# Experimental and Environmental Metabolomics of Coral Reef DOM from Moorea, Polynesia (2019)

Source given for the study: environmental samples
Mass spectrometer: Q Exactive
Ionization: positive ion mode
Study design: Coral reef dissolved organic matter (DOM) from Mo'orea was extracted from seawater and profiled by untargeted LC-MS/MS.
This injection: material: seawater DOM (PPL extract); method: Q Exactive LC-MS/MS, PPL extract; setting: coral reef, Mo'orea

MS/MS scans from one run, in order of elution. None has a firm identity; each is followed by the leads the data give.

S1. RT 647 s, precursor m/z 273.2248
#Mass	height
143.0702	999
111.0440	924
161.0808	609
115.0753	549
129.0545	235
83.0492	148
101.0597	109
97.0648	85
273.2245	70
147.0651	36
The ion is C16H33OS+. This scan alone may not settle the call. Some main peaks are unassigned, so the spectrum may be mixed.

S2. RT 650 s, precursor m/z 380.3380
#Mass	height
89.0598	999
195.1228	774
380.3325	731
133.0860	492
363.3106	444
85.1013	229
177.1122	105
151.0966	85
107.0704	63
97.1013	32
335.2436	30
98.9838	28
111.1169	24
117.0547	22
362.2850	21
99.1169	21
Losses from the precursor: NH3 to 363.3106. By mass alone: 151.0966 C6H15O4+, 133.0860 C6H13O3+, 107.0704 C4H11O3+, 89.0598 C4H9O2+, 85.1013 C6H13+. Commonly read as 133.0860 (polyethylene glycol unit), 89.0598 (polyethylene glycol unit), though other structures fit. Formula: undetermined. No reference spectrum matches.

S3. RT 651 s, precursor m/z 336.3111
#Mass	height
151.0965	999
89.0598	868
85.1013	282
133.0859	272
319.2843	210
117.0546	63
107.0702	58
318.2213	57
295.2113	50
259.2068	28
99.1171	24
[M+NH4]+ of C18H38O4; probably Triethylene Glycol Monododecyl Ether, CCCCCCCCCCCCOCCOCCOCCO or a near isomer.
Ranked candidates for C18H38O4 [M+NH4]+: Triethylene Glycol Monododecyl Ether, CCCCCCCCCCCCOCCOCCOCCO, p=72% | 2-[2-[2-(10-methylundecoxy)ethoxy]ethoxy]ethanol, CC(C)CCCCCCCCCOCCOCCOCCO, p=6% | 2-[2-[2-(3-methylundecoxy)ethoxy]ethoxy]ethanol, CCCCCCCCC(C)CCOCCOCCOCCO, p=5% | 2-[2-[2-(9-methylundecoxy)ethoxy]ethoxy]ethanol, CCC(C)CCCCCCCCOCCOCCOCCO, p=4% | 2-[2-[2-(5-methylundecoxy)ethoxy]ethoxy]ethanol, CCCCCCC(C)CCCCOCCOCCOCCO, p=3% | something else, p=10%
Assigned peaks: 85.1013 = C6H13+ | 107.0702 = C4H11O3+ | 117.0546 = C5H9O3+ | 151.0965 = C6H15O4+ | 319.2843 = C18H39O4+ loss of NH3
